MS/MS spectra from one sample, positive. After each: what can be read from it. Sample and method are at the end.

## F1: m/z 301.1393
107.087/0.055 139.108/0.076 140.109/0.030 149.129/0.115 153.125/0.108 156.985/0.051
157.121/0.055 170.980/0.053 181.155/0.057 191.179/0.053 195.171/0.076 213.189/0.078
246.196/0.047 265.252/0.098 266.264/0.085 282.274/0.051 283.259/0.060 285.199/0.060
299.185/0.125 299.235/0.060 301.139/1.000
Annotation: Tentative composition C16H22NaO4+. A better scan would help confirm this. Retention time: 4.7 min.

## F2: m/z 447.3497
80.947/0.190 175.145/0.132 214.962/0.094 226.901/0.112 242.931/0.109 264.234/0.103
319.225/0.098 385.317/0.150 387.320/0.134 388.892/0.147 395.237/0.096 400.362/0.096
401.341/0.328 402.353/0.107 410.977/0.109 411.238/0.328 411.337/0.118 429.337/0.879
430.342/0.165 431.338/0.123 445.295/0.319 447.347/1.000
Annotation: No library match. No formula scored well. Precursor loses H2O to 429.337, CH2O2 to 401.341. Retention time: 4.8 min.

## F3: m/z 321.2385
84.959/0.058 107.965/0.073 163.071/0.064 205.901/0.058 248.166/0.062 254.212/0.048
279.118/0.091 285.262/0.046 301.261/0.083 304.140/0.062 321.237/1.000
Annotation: Tentative composition C20H33O3+. A better scan would help confirm this. Retention time: 4.8 min.

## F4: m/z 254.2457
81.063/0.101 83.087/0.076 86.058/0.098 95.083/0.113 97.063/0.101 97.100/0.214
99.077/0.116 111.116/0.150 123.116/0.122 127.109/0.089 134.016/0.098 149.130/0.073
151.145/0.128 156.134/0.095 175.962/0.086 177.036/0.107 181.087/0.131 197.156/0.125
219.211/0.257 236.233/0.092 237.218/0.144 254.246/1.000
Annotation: Tentative composition C16H32NO+. Retention time: 4.8 min.

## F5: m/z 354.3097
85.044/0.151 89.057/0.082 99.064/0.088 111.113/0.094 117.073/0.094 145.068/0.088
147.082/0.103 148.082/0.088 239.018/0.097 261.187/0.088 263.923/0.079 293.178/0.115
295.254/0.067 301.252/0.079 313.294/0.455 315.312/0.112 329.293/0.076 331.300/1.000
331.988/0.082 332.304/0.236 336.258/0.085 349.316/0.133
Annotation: Ion formula C23H41NNa+; adduct and structure open. Another ion of the same compound would help confirm this. Some main peaks are unassigned, so the spectrum may be mixed. Retention time: 4.9 min.

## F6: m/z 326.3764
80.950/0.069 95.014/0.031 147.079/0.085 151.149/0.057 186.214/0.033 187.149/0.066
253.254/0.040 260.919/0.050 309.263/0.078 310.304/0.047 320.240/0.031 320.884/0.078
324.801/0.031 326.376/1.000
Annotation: Tentative composition C22H48N+. A better scan would help confirm this. Retention time: 4.9 min.

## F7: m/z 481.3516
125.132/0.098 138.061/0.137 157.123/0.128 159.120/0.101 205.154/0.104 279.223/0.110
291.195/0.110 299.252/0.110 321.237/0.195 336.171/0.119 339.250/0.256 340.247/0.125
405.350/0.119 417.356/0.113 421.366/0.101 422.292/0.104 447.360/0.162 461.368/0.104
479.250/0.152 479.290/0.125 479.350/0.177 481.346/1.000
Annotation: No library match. No formula scored well. Precursor loses H2S to 447.360. Low-mass fragments fit 157.123 C9H17O2+, 125.132 C9H17+. Retention time: 5.0 min.

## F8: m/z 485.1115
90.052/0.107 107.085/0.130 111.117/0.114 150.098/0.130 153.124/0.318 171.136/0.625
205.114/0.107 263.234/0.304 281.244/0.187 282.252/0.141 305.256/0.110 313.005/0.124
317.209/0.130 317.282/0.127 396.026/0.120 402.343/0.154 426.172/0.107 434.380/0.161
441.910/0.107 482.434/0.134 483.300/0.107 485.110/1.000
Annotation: Ion formula C23H21F3N2NaO3S+; adduct and structure open. Another ion of the same compound would help confirm this. Retention time: 5.1 min.

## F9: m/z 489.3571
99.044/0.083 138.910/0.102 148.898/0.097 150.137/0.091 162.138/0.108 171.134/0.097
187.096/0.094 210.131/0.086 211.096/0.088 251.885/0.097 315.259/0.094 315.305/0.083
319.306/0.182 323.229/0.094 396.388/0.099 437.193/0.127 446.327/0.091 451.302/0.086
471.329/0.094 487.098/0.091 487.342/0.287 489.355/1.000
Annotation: Tentative composition C30H49O5+. Retention time: 5.1 min.

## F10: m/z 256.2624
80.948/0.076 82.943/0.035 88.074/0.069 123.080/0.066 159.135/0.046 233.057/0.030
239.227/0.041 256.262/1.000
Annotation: Tentative composition C16H34NO+. A better scan would help confirm this. Retention time: 5.1 min.

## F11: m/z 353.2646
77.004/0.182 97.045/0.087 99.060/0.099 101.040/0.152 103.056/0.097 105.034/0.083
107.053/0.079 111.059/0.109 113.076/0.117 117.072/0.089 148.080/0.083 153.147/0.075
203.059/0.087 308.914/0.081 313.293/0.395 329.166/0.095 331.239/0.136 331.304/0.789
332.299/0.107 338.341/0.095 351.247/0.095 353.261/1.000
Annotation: Tentative composition C19H38NaO4+. Another ion of the same compound would help confirm this. Some main peaks are unassigned, so the spectrum may be mixed. Retention time: 5.2 min.

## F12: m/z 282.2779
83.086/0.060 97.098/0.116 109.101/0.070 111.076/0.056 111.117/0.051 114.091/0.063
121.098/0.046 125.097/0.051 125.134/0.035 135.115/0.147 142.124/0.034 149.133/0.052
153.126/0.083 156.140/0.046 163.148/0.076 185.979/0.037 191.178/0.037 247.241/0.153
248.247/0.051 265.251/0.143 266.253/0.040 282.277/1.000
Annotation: Likely the lipid FA 18:1 amide (C18H35NO, [M+H]+). Retention time: 5.2 min.
Peak assignments: 282.277: C18H36NO+ (precursor); 265.251: C18H33O+; 247.241: C18H31+; 153.126: C10H17O+; 149.133: C11H17+; 135.115: C10H15+; 125.097: C8H13O+; 114.091: C6H12NO+; 111.117: C8H15+; 109.101: C8H13+; 83.086: C6H11+

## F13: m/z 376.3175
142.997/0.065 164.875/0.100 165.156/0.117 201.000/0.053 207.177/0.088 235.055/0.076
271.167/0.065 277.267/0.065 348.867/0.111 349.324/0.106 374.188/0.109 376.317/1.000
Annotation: Tentative composition C24H42NO2+. A better scan would help confirm this. Retention time: 5.3 min.

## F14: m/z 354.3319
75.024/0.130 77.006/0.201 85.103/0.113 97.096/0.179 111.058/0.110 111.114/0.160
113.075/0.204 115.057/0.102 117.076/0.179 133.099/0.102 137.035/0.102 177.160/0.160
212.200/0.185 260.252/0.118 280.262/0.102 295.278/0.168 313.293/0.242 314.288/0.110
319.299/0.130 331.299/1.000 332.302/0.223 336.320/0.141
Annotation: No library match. No formula scored well. Precursor loses H2O to 336.320. Retention time: 5.3 min.

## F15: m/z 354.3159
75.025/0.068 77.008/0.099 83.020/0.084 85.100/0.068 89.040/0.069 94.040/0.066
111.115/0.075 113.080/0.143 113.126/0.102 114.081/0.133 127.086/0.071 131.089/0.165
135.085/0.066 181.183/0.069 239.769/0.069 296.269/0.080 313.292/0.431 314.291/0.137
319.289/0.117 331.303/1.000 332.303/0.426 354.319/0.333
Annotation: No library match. No formula scored well. Low-mass fragments fit 111.115 C8H15+, 85.100 C6H13+. Retention time: 5.3 min.

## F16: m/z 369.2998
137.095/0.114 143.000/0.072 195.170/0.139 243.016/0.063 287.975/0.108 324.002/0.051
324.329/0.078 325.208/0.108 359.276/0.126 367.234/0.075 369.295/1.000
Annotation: Ion formula C20H42NaO4+; adduct and structure open. Another ion of the same compound would help confirm this. Retention time: 5.3 min.

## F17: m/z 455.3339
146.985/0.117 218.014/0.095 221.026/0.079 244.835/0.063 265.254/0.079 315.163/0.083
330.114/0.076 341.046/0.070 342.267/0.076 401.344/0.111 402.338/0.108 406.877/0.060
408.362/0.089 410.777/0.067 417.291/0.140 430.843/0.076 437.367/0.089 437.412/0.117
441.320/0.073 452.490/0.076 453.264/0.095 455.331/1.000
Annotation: Ion formula C24H48NaO6+; adduct and structure open. Another ion of the same compound would help confirm this. Retention time: 5.4 min.

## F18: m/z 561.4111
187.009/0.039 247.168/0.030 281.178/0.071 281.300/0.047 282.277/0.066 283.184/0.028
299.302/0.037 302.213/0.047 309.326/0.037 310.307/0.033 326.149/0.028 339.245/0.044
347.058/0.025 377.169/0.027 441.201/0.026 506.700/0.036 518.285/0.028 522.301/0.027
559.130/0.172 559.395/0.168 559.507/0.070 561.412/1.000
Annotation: Tentative composition C32H58NaO6+. A better scan would help confirm this. Retention time: 5.4 min.

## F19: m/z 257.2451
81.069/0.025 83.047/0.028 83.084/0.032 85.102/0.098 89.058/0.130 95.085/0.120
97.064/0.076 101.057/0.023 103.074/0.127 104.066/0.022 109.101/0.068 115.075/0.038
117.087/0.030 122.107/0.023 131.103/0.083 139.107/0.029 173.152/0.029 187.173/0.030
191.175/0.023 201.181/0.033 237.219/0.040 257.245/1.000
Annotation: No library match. No formula scored well. Precursor loses C4H8 to 201.181. Low-mass fragments fit 89.058 C4H9O2+, 85.102 C6H13+, 83.084 C6H11+. Possible markers: 89.058 (polyethylene glycol unit). Retention time: 5.4 min.

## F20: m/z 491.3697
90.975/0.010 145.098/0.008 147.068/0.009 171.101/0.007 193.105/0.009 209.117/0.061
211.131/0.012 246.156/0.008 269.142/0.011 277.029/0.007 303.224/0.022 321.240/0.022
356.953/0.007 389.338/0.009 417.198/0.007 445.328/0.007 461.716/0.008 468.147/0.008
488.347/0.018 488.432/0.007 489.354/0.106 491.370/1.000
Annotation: Tentative composition C30H51O5+. A better scan would help confirm this. Retention time: 5.4 min.

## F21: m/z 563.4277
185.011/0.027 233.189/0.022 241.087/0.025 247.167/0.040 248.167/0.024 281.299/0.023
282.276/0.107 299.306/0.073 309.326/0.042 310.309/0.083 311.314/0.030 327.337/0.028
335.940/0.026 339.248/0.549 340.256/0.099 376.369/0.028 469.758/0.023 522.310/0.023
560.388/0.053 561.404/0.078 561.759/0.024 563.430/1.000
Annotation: C32H60NaO6+; most likely C32H60O6 as [M+Na]+. No structure assigned. A better scan would help confirm this. Retention time: 5.5 min.
Peak assignments: 563.430: C32H60NaO6+ (precursor); 233.189: C16H25O+

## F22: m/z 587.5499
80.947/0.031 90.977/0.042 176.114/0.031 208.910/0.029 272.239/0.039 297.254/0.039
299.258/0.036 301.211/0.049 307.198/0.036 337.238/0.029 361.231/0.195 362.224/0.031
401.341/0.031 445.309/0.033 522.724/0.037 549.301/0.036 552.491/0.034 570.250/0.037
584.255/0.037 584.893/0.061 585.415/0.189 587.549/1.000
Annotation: Ion formula C36H72N2NaO2+; adduct and structure open. Another ion of the same compound would help confirm this. Retention time: 5.5 min.

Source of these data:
Sample origin: Homo sapiens
Instrument: maXis
Title: DrugMetabolism
